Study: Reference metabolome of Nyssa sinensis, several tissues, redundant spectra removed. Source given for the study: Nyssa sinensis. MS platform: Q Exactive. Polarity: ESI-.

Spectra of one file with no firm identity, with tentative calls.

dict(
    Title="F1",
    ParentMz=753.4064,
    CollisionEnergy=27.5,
    ms2=[(59.0138, 16, "C2H3O2-"), (109.0659, 36, "C7H9O-"), (163.1128, 24, "C11H15O-"), (197.1183, 51, "C11H17O3-"), (207.1025, 100, "C12H15O3-"), (209.1182, 92, "C12H17O3-"), (225.1131, 38, "C12H17O4-"), (253.0928, 31, "C9H17O8-"), (289.1807, 31, "C18H25O3-"), (291.1965, 17, "C18H27O3-"), (307.1910, 25, "C18H27O4-"), (309.2072, 66, "C18H29O4-"), (461.2023, 13, "C21H33O11-"), (753.4061, 38, "C39H61O14- precursor")]
)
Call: C39H61O14-; most likely C39H62O14 as [M-H]-. No structure assigned.

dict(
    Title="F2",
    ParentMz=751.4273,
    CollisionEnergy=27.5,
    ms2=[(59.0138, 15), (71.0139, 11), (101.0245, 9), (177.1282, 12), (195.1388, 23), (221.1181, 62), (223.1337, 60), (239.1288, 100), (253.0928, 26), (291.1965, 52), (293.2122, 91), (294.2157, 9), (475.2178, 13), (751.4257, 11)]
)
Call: Formula candidates: C40H63O13-, score 0.83. If C40H63O13-: fragments: 475.2178 C22H35O11-, 293.2122 C18H29O3-, 291.1965 C18H27O3-, 253.0928 C9H17O8-, 239.1288 C13H19O4-, 223.1337 C13H19O3-, 221.1181 C13H17O3-, 195.1388 C12H19O2-, 177.1282 C12H17O-, 101.0245 C4H5O3-, 71.0139 C3H3O2-, 59.0138 C2H3O2-.

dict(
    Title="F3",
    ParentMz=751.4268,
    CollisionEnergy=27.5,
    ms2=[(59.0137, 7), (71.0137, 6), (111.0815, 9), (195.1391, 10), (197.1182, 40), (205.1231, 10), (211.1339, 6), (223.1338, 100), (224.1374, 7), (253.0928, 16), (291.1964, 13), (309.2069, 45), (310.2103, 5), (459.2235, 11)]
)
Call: Low-mass fragments fit 111.0815 C7H11O-, 71.0137 C3H3O2-, 59.0137 C2H3O2-.

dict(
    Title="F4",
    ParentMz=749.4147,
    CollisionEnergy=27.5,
    ms2=[(61.9883, 5), (71.0137, 9, "C3H3O2-"), (78.9858, 6, "CH3O2S-"), (79.9574, 15), (80.9651, 74, "HO3S-"), (94.9808, 18, "CH3O3S-"), (122.9759, 8, "C2H3O4S-"), (134.9757, 4, "C3H3O4S-"), (148.9910, 7, "C4H5O4S-"), (152.9859, 7, "C3H5O5S-"), (164.9861, 12, "C4H5O5S-"), (225.0075, 17, "C6H9O7S-"), (255.2322, 4), (749.4141, 100, "C37H65O13S- precursor")]
)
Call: A weak lead: SQDG 28:2;O, C37H66O13S, [M-H]-.

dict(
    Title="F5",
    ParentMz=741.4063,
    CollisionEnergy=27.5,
    ms2=[(59.0138, 12, "C2H3O2-"), (61.9882, 5), (71.0137, 5, "C3H3O2-"), (89.0244, 5, "C3H5O3-"), (97.0660, 6, "C6H9O-"), (101.0244, 6, "C4H5O3-"), (151.1128, 17, "C10H15O-"), (169.1233, 84, "C10H17O2-"), (197.1182, 24, "C11H17O3-"), (209.1180, 8, "C12H17O3-"), (213.1133, 11, "C11H17O4-"), (309.2068, 9, "C18H29O4-"), (449.2018, 7), (741.4071, 100, "C38H61O14- precursor")]
)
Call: C38H61O14-; most likely C38H62O14 as [M-H]-. No structure assigned.

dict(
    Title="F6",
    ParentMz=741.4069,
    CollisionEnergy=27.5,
    ms2=[(59.0138, 23, "C2H3O2-"), (61.9883, 9), (71.0137, 3), (71.0502, 10, "C4H7O-"), (191.0560, 10, "C7H11O6-"), (385.2744, 4), (437.3063, 4, "C29H41O3-"), (457.3319, 100, "C29H45O4-"), (458.3353, 18), (489.3225, 4), (501.3199, 5), (519.3321, 48, "C30H47O7-"), (520.3350, 9), (561.3433, 5, "C32H49O8-")]
)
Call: [M+CH3COO]- of C36H58O12; probably CC1(C)CCC2(C(=O)OC3OC(CO)C(O)C(O)C3O)CCC3(C)C(=CCC4C5(C)CC(O)C(O)C(CO)(CO)C5CCC43C)C2C1O or a near isomer.

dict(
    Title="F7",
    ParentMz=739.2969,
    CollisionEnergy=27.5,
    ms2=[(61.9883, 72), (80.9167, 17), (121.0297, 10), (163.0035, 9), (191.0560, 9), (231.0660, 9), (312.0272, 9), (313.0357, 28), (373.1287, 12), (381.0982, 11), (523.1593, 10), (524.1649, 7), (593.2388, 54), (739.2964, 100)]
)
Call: Precursor loses C6H10O4 to 593.2388.

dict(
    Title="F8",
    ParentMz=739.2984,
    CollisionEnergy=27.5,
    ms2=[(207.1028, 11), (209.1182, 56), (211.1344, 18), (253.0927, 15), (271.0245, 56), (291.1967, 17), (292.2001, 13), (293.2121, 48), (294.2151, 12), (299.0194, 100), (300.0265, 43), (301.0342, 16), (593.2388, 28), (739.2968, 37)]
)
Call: Formula candidates: C40H43N4O10-, score 0.10.

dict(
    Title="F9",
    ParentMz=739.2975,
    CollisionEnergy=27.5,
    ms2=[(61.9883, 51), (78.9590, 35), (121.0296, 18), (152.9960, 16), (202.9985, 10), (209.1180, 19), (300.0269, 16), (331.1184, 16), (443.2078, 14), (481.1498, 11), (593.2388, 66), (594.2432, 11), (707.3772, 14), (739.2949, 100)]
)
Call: Precursor loses C6H10O4 to 593.2388.

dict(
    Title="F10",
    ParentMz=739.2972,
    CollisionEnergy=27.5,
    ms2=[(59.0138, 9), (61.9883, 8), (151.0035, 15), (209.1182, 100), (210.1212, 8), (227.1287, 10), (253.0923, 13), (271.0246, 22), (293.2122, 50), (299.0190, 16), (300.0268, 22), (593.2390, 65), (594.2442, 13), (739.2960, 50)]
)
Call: Precursor loses C6H10O4 to 593.2390. Low-mass fragments fit 59.0138 C2H3O2-.

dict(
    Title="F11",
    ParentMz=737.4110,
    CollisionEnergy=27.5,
    ms2=[(59.0138, 7, "C2H3O2-"), (69.0345, 3), (71.0138, 6, "C3H3O2-"), (101.0243, 4, "C4H5O3-"), (161.0970, 3), (179.1077, 7, "C11H15O2-"), (197.1181, 92, "C11H17O3-"), (198.1218, 5), (241.1076, 4), (253.0925, 4, "C9H17O8-"), (277.2169, 31, "C18H29O2-"), (278.2204, 3), (477.1970, 4, "C21H33O12-"), (737.4106, 100, "C39H61O13- precursor")]
)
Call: C39H61O13-; most likely C39H62O13 as [M-H]-. No structure assigned.

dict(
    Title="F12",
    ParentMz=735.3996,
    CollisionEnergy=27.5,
    ms2=[(71.0138, 9, "C3H3O2-"), (78.9859, 6, "CH3O2S-"), (79.9574, 13), (80.9652, 76, "HO3S-"), (94.9809, 18, "CH3O3S-"), (106.9809, 4, "C2H3O3S-"), (122.9759, 4, "C2H3O4S-"), (134.9758, 5, "C3H3O4S-"), (148.9912, 7, "C4H5O4S-"), (152.9861, 6, "C3H5O5S-"), (164.9863, 13, "C4H5O5S-"), (206.9974, 4, "C6H7O6S-"), (225.0073, 20, "C6H9O7S-"), (735.3993, 100, "C36H63O13S- precursor")]
)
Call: C36H63O13S-; most likely C36H64O13S as [M-H]-. No structure assigned.

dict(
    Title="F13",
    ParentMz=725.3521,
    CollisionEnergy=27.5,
    ms2=[(59.0137, 12, "C2H3O2-"), (61.9882, 22), (71.0138, 7, "C3H3O2-"), (71.1047, 8), (191.0567, 10, "C7H11O6-"), (207.1024, 8, "C12H15O3-"), (209.1181, 79, "C12H17O3-"), (211.1338, 100, "C12H19O3-"), (225.1127, 9), (227.1284, 24, "C12H19O4-"), (235.0826, 9, "C9H15O7-"), (253.0932, 8, "C9H17O8-"), (447.2226, 21), (725.3513, 34, "C34H58ClO14- precursor")]
)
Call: Ion formula probably C34H58ClO14-.

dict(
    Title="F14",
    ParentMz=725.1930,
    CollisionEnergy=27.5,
    ms2=[(69.9197, 5), (85.0294, 5, "C4H5O2-"), (87.0086, 3), (93.0345, 11, "C6H5O-"), (135.0453, 11, "C8H7O2-"), (161.0239, 3), (173.0452, 12, "C7H9O5-"), (191.0560, 100, "C7H11O6-"), (192.0597, 6), (353.0879, 7, "C16H17O9-"), (371.0977, 50), (372.1019, 4)]
)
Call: Ion formula probably C32H37O19-.

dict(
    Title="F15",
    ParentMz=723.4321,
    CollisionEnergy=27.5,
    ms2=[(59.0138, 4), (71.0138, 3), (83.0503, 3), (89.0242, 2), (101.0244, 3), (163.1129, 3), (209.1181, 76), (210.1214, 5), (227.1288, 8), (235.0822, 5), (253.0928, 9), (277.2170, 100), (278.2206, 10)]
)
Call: Formula candidates: C39H63O12-, score 0.86. The first would be C39H64O12 as [M-H]-. If C39H63O12-: main product ions: 277.2170 C18H29O2-, 253.0928 C9H17O8-, 235.0822 C9H15O7-, 227.1288 C12H19O4-, 209.1181 C12H17O3-, 59.0138 C2H3O2-.

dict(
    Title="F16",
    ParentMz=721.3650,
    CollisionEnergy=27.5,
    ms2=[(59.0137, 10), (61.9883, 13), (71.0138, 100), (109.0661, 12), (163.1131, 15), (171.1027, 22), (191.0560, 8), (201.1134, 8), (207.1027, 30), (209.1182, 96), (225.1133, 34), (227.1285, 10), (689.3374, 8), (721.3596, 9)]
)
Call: Low-mass fragments fit 163.1131 C11H15O-, 109.0661 C7H9O-, 71.0138 C3H3O2-, 59.0137 C2H3O2-.

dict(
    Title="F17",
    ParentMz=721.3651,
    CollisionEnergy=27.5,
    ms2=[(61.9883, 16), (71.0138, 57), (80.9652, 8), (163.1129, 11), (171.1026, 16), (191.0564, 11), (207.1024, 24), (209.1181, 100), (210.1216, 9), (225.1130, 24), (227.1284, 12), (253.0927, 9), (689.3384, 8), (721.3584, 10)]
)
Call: Low-mass fragments fit 163.1129 C11H15O-, 71.0138 C3H3O2-.

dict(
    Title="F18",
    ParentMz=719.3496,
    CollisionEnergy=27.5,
    ms2=[(59.0136, 7, "C2H3O2-"), (61.9883, 10), (71.0138, 6, "C3H3O2-"), (83.0502, 5, "C5H7O-"), (101.0245, 4, "C4H5O3-"), (163.1128, 6, "C11H15O-"), (179.1075, 8, "C11H15O2-"), (197.1182, 87, "C11H17O3-"), (198.1209, 5), (209.1182, 56, "C12H17O3-"), (241.1080, 6, "C12H17O5-"), (687.3229, 100, "C33H51O15-"), (688.3259, 19), (719.3513, 24, "C34H55O16- precursor")]
)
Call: Ion formula probably C34H55O16-.

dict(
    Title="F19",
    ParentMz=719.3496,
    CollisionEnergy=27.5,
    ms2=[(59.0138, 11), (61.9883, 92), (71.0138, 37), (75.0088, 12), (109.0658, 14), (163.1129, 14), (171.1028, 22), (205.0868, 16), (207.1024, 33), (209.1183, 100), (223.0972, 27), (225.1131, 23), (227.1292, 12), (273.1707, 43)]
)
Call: Low-mass fragments fit 171.1028 C9H15O3-, 163.1129 C11H15O-, 109.0658 C7H9O-, 75.0088 C2H3O3-, 71.0138 C3H3O2-, 59.0138 C2H3O2-.

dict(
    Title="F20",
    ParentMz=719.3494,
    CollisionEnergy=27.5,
    ms2=[(59.0138, 12, "C2H3O2-"), (61.9884, 7), (71.0138, 9, "C3H3O2-"), (83.0502, 10, "C5H7O-"), (85.0297, 6, "C4H5O2-"), (101.0243, 8, "C4H5O3-"), (169.1233, 44, "C10H17O2-"), (191.0559, 30, "C7H11O6-"), (197.1182, 92, "C11H17O3-"), (209.1181, 100, "C12H17O3-"), (227.1287, 10, "C12H19O4-"), (687.3225, 92, "C33H51O15-"), (688.3264, 19), (719.3511, 73, "C34H55O16- precursor")]
)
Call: Ion formula probably C34H55O16-.

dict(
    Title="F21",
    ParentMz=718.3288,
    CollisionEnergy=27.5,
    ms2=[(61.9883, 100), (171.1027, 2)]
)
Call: Unassigned.

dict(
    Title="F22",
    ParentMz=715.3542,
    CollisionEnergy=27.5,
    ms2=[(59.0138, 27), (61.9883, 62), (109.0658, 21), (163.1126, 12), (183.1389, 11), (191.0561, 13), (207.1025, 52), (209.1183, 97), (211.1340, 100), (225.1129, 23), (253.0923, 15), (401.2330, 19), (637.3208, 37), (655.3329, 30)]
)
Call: Precursor loses C2H4O2 to 655.3329. Low-mass fragments fit 109.0658 C7H9O-, 59.0138 C2H3O2-.

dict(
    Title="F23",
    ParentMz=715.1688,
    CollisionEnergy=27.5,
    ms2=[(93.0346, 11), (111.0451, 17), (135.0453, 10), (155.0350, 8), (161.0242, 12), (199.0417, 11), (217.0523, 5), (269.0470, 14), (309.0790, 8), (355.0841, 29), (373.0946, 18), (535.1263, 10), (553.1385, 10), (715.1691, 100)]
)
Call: Low-mass fragments fit 111.0451 C6H7O2-, 93.0346 C6H5O-.

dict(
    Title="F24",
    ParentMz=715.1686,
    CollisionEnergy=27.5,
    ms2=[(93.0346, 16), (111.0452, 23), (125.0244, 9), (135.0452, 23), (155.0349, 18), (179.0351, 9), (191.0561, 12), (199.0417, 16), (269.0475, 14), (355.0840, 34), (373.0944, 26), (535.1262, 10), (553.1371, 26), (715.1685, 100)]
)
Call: Low-mass fragments fit 125.0244 C6H5O3-, 111.0452 C6H7O2-, 93.0346 C6H5O-.

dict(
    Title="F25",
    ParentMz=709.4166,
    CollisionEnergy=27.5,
    ms2=[(59.0138, 39, "C2H3O2-"), (209.1179, 2), (487.3425, 100, "C30H47O5-"), (488.3460, 17), (649.3946, 5, "C36H57O10-")]
)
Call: [M+CH3COO]- of C36H58O10; a weak lead is Rosamultin, CC1CCC2(C(=O)OC3OC(CO)C(O)C(O)C3O)CCC3(C)C(=CCC4C5(C)CC(O)C(O)C(C)(C)C5CCC43C)C2C1(C)O or something close to it.
Possible structures for C36H58O10 [M+CH3COO]- (probability): 19% Pedunculoside, CC1CCC2(C(=O)OC3OC(CO)C(O)C(O)C3O)CCC3(C)C(=CCC4C5(C)CCC(O)C(C)(CO)C5CCC43C)C2C1(C)O; 17% Arjunglucoside II, CC1(C)CCC2(C(=O)OC3OC(CO)C(O)C(O)C3O)CCC3(C)C(=CCC4C5(C)CC(O)C(O)C(C)(CO)C5CCC43C)C2C1; 9% Rosamultin, CC1CCC2(C(=O)OC3OC(CO)C(O)C(O)C3O)CCC3(C)C(=CCC4C5(C)CC(O)C(O)C(C)(C)C5CCC43C)C2C1(C)O; 6% CC1(C)CCC2(C(=O)OC3OC(CO)C(O)C(O)C3O)CCC3(C)C(=CCC4C5(C)CC(O)C(O)C(C)(C)C5CCC43C)C2C1O; 3% CC1(C)CCC2(C(=O)OC3OC(CO)C(O)C(O)C3O)CCC3(C)C(=CCC4C5(C)CCC(O)C(C)(CO)C5CCC43C)C2C1O; 46% not listed

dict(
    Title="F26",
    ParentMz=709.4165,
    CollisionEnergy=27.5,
    ms2=[(59.0138, 5, "C2H3O2-"), (61.9883, 6), (71.0138, 4), (101.0245, 3), (169.1234, 5, "C10H17O2-"), (195.1389, 5, "C12H19O2-"), (197.1182, 100, "C11H17O3-"), (198.1216, 5), (235.0822, 3), (253.0927, 12, "C9H17O8-"), (275.2016, 5, "C18H27O2-"), (293.2122, 58, "C18H29O3-"), (294.2157, 6), (433.2079, 4, "C20H33O10-")]
)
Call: Ion formula probably C38H61O12-.

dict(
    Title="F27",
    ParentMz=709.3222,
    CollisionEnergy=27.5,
    ms2=[(59.0139, 12, "C2H3O2-"), (61.9883, 19), (71.0139, 8, "C3H3O2-"), (78.9591, 9, "CClO2-"), (171.1024, 7, "C9H15O3-"), (191.0563, 26, "C7H11O6-"), (207.1021, 11), (209.1182, 100, "C12H17O3-"), (213.1497, 8, "C12H21O3-"), (225.1126, 8), (227.1288, 39, "C12H19O4-"), (253.0924, 11), (487.3479, 12), (709.3116, 28)]
)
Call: Ion formula probably C33H54ClO14-.

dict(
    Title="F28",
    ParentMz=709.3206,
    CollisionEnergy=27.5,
    ms2=[(59.0138, 12, "C2H3O2-"), (71.0138, 12, "C3H3O2-"), (101.0244, 8, "C4H5O3-"), (109.0659, 13, "C7H9O-"), (163.1128, 9, "C11H15O-"), (183.1387, 17, "C11H19O2-"), (207.1024, 45, "C12H15O3-"), (209.1183, 12, "C12H17O3-"), (211.1337, 100, "C12H19O3-"), (225.1130, 24, "C12H17O4-"), (253.0930, 11, "C9H17O8-"), (401.2314, 8, "C18H38ClO7-"), (461.2039, 9, "C21H33O11-"), (655.3330, 14, "C33H51O13-")]
)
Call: A weak lead: MGDG 24:4;O4, C33H54O14, [M+Cl]-.

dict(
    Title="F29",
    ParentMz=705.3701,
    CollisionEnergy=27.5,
    ms2=[(59.0137, 2), (71.0138, 3), (83.0503, 4), (89.0245, 2), (163.1129, 3), (165.1285, 2), (209.1181, 100, "C12H17O3-"), (210.1209, 8), (227.1285, 14, "C12H19O4-"), (235.0824, 2), (253.0940, 6, "C9H17O8-")]
)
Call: Ion formula probably C34H57O15-.
